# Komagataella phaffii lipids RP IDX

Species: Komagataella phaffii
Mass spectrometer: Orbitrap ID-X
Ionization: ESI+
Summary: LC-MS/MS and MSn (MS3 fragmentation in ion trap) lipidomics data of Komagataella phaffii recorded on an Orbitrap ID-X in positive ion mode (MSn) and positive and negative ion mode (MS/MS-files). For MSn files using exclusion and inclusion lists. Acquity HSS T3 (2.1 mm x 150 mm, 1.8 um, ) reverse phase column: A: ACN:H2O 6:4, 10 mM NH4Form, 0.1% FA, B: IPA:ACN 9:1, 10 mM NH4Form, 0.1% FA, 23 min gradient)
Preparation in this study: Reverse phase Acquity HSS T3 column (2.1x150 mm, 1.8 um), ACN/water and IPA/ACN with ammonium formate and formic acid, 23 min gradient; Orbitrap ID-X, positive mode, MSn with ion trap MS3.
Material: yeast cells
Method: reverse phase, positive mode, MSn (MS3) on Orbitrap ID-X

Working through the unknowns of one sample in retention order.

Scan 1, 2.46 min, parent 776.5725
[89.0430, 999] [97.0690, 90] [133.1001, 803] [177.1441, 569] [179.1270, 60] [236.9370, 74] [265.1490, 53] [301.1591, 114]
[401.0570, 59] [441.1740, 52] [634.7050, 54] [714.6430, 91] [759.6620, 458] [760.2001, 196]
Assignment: Tentative composition C38H82NO14+. A better scan would help confirm this.

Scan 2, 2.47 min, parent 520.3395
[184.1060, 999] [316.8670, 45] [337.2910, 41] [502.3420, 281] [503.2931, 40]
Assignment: The ion is C26H51NO7P+. A better scan would help confirm this.

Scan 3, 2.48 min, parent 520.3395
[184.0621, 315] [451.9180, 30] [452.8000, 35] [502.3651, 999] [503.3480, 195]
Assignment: The ion is C26H51NO7P+. A better scan would help confirm this. Much of the strong signal is not assigned to this ion.

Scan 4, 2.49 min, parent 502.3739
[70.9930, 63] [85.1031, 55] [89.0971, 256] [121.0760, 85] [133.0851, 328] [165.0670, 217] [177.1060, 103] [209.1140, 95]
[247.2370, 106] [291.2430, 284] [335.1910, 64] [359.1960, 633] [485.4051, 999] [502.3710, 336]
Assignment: The ion is C27H52NO7+. A better scan would help confirm this.

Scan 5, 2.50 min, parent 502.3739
[71.0852, 276](C5H11+) [85.1008, 209](C6H13+) [87.0437, 73](C4H7O2+) [89.0594, 999] [121.0644, 481](C8H9O+) [133.0855, 854] [147.0800, 122](C10H11O+) [149.0957, 68](C10H13O+)
[165.0906, 649](C10H13O2+) [177.1117, 197] [209.1167, 248](C12H17O3+) [247.2051, 347](C17H27O+) [291.2312, 510] [359.2058, 192](C18H31O7+)
Assignment: Tentatively CCCCCCCCCc1ccc(OCCOCCOCCOCCOCCOCCO)cc1 or a related isomer (C27H48O7, [M+NH4]+). Likely class: Benzene and substituted derivatives. Estimated probability 0.51.
Chance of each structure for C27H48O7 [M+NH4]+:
  0.21 CCCCCCC(C)(C)c1ccc(OCCOCCOCCOCCOCCOCCO)cc1
  0.14 CCCCCCCCCc1ccc(OCCOCCOCCOCCOCCOCCO)cc1
  0.65 not listed

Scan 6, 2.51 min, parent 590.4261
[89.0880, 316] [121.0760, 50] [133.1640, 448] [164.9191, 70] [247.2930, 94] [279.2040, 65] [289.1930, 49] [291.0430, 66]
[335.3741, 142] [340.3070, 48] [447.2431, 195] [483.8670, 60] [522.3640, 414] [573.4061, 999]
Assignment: The ion is C31H60NO9+. A better scan would help confirm this.

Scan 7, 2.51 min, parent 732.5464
[89.0594, 60](C4H9O2+) [133.0855, 212](C6H13O3+) [147.0981, 52] [147.1056, 77] [147.1133, 60] [147.1205, 34] [177.1119, 110](C8H17O4+) [257.2469, 126](C16H33O2+)
[262.7521, 37] [301.2736, 101](C18H37O3+) [309.1904, 50](C14H29O7+) [547.0471, 31] [715.5200, 401](C36H75O13+) [732.5459, 999](C36H78NO13+ precursor)
Assignment: [M+NH4]+ of C36H74O13; probably CCCCCCCCCCCCOCCOCCOCCOCCOCCOCCOCCOCCOCCOCCOCCOCCO or a near isomer. Estimated probability 0.71.
Chance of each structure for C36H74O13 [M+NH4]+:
  0.71 CCCCCCCCCCCCOCCOCCOCCOCCOCCOCCOCCOCCOCCOCCOCCOCCO
  0.29 not listed

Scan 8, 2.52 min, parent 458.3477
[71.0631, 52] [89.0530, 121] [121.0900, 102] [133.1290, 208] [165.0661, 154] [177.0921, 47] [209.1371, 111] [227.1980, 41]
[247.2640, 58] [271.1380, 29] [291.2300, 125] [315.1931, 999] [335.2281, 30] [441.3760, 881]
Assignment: The ion is C25H48NO6+. A better scan would help confirm this. Much of the strong signal is not assigned to this ion.

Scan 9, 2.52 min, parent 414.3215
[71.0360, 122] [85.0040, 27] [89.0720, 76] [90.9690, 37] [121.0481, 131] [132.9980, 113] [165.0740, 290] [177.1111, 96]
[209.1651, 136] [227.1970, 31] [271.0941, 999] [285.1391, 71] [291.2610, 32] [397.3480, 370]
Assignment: The ion is C23H44NO5+. A better scan would help confirm this. Much of the strong signal is not assigned to this ion.

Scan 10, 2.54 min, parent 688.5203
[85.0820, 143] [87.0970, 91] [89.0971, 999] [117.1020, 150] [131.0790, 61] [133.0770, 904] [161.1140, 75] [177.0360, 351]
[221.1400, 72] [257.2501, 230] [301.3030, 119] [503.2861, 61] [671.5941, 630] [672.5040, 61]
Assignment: Tentative composition C34H74NO12+. A better scan would help confirm this.

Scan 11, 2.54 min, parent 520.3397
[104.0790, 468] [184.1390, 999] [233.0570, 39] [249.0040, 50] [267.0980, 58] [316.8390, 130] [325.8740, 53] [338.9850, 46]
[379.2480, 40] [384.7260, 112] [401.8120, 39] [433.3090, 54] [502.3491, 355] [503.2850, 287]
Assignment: The ion is C26H51NO7P+. A better scan would help confirm this.

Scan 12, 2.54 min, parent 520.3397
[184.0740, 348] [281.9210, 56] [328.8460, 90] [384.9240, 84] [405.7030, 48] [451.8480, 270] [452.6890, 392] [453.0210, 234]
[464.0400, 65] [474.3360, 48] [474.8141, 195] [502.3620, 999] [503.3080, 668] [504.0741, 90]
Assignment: The ion is C26H51NO7P+. A better scan would help confirm this. Much of the strong signal is not assigned to this ion.

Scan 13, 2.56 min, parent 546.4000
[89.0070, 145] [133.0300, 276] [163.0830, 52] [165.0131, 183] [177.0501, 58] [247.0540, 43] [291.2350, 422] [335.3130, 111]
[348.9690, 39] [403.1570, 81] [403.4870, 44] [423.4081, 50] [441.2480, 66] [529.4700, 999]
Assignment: The ion is C29H56NO8+. A better scan would help confirm this. Much of the strong signal is not assigned to this ion.

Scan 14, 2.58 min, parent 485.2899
[111.0803, 23] [133.1008, 999](C10H13+) [147.0807, 32] [147.1015, 30] [147.1085, 53] [147.1156, 31] [149.0958, 134](C10H13O+) [153.0907, 49](C9H13O2+)
[171.1012, 167](C9H15O3+) [189.1117, 179](C9H17O4+) [337.2001, 45](C19H29O5+) [485.2878, 45](C29H41O6+ precursor)
Assignment: [M+H]+ of C29H40O6, probably CCCc1ccc(C2OC(C(O)CO)C3OC(c4ccc(CCC)cc4)OC(CCC)C3O2)cc1. Likely class: Benzene and substituted derivatives. Estimated probability 0.71.
Chance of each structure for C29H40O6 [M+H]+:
  0.71 CCCc1ccc(C2OC(C(O)CO)C3OC(c4ccc(CCC)cc4)OC(CCC)C3O2)cc1
  0.29 not listed

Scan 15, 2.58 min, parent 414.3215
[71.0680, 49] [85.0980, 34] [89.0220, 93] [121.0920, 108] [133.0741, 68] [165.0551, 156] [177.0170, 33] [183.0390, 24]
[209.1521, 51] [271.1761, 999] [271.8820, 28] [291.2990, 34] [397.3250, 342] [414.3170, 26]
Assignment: The ion is C23H44NO5+. A better scan would help confirm this.

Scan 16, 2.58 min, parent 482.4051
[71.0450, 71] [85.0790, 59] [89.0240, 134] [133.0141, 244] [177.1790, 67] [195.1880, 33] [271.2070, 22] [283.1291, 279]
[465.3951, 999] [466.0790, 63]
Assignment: The ion is C25H56NO7+. A better scan would help confirm this. Much of the strong signal is not assigned to this ion.

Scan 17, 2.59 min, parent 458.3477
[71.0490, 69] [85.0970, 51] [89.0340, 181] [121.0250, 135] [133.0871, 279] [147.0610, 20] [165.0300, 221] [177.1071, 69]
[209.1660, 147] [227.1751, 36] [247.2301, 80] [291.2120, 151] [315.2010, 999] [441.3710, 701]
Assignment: The ion is C25H48NO6+. A better scan would help confirm this. Much of the strong signal is not assigned to this ion.

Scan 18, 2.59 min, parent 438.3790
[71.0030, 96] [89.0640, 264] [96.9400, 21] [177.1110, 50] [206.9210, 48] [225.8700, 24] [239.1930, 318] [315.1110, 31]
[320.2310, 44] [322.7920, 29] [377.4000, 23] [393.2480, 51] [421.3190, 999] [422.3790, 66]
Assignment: The ion is C23H52NO6+. A better scan would help confirm this. Much of the strong signal is not assigned to this ion.

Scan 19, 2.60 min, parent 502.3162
[85.1000, 40](C6H13+) [89.1261, 64] [111.1530, 44] [133.0891, 999] [146.9870, 39] [149.1091, 224] [153.0110, 89] [165.0030, 46]
[171.0650, 211](C8H11O4+) [189.0771, 238](C11H11NO2+•) [291.1860, 62] [337.1540, 117] [359.2520, 114] [485.3701, 389]
Assignment: The ion is C29H44NO6+. A better scan would help confirm this. Estimated probability 0.98.

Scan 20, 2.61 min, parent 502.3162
[133.1009, 999](C10H13+) [147.0800, 28] [149.0958, 141](C10H13O+) [153.0907, 43](C9H13O2+) [169.0856, 29] [171.1013, 143](C9H15O3+) [177.1120, 29] [189.1119, 376](C9H17O4+)
[337.2006, 250](C19H29O5+) [351.1796, 33] [359.2063, 111] [485.2893, 413](C29H41O6+) [485.3469, 258]
Assignment: [M+NH4]+ of C29H40O6; best candidate, uncertain: CCCc1ccc(C2OC(C(O)CO)C3OC(c4ccc(CCC)cc4)OC(CCC)C3O2)cc1. Estimated probability 0.59.
Chance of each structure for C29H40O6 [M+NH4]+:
  0.59 CCCc1ccc(C2OC(C(O)CO)C3OC(c4ccc(CCC)cc4)OC(CCC)C3O2)cc1
  0.41 not listed

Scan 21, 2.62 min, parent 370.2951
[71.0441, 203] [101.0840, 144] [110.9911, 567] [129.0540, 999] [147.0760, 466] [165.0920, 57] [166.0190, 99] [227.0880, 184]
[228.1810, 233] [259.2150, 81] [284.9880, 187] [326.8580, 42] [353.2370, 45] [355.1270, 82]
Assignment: Tentative composition C21H40NO4+. Much of the strong signal is not assigned to this ion.

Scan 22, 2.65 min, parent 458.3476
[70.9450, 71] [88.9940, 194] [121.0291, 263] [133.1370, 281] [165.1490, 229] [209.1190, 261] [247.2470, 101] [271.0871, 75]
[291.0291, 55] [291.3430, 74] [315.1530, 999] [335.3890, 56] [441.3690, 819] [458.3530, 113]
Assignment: The ion is C25H48NO6+. A better scan would help confirm this. Much of the strong signal is not assigned to this ion.

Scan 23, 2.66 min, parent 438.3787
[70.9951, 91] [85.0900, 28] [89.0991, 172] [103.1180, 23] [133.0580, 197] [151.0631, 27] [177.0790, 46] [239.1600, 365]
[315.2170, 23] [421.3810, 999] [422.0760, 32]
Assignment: The ion is C23H52NO6+. A better scan would help confirm this. Much of the strong signal is not assigned to this ion.

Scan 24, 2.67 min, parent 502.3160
[88.8758, 27] [133.1008, 999](C10H13+) [149.0958, 150](C10H13O+) [153.0912, 39] [171.1012, 166](C9H15O3+) [187.0965, 37] [189.1118, 451](C9H17O4+) [319.1896, 29]
[322.2328, 27] [337.2005, 250](C19H29O5+) [351.1788, 33] [359.2057, 52] [485.2894, 397](C29H41O6+) [485.3466, 106]
Assignment: [M+NH4]+ of C29H40O6; best candidate, uncertain: CCCc1ccc(C2OC(C(O)CO)C3OC(c4ccc(CCC)cc4)OC(CCC)C3O2)cc1. Estimated probability 0.60.
Chance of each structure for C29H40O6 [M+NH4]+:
  0.60 CCCc1ccc(C2OC(C(O)CO)C3OC(c4ccc(CCC)cc4)OC(CCC)C3O2)cc1
  0.40 not listed

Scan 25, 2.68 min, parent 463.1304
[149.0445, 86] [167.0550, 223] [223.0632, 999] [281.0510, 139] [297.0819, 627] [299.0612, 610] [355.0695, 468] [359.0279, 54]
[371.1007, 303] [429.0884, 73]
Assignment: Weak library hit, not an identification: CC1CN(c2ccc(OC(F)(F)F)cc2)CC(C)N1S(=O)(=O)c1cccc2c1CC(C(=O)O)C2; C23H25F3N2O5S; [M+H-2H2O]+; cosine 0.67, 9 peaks. Formula: undetermined. Fragments with one fitting formula: 149.0445 C5H9O5+.

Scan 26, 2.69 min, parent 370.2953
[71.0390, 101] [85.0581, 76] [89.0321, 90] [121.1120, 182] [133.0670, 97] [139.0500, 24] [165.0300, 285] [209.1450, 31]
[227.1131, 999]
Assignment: Tentative composition C21H40NO4+. A better scan would help confirm this.

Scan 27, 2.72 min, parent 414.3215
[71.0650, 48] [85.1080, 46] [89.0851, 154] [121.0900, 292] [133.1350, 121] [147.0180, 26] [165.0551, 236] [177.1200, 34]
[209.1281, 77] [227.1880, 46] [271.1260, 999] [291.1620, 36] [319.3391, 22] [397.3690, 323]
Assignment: The ion is C23H44NO5+. A better scan would help confirm this. Much of the strong signal is not assigned to this ion.

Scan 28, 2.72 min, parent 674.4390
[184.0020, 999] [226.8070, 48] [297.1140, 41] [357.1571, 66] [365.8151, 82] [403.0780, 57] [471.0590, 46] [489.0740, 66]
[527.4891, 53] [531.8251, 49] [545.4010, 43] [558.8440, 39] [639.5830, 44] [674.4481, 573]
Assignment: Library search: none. Ranked ion formulas (unconfirmed): C35H65NO9P+ 0.17.

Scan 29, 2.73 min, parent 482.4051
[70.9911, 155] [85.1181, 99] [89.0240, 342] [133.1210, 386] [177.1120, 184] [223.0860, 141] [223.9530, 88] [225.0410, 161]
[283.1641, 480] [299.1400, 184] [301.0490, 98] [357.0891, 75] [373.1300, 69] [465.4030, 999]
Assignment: The ion is C25H56NO7+. A better scan would help confirm this.
